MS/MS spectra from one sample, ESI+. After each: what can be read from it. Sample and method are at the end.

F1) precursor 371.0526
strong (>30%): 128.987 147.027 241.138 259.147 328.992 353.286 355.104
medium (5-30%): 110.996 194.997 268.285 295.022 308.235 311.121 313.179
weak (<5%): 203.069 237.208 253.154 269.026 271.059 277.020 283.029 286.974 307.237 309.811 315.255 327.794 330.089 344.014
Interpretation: Reads as metal adduct ion. A better scan would help confirm this. Estimated probability 0.68. Eluted at 13 s.

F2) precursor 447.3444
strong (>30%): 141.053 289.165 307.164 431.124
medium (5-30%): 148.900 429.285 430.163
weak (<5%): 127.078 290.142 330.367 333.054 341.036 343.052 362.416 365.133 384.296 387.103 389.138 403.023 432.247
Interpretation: Ion formula probably C28H47O4+. Much of the strong signal is not assigned to this ion. Eluted at 16 s.

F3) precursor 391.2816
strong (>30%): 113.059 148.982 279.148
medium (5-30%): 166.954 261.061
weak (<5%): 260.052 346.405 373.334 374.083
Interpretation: Ion formula probably C24H39O4+. Much of the strong signal is not assigned to this ion. Eluted at 3 s.

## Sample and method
Source: Mus musculus
Instrument: LTQ Orbitrap Velos Pro
Sample: time: 4 days; method: lipidomics LC-MS/MS positive mode, LTQ Orbitrap Velos Pro; material: lung
Dataset: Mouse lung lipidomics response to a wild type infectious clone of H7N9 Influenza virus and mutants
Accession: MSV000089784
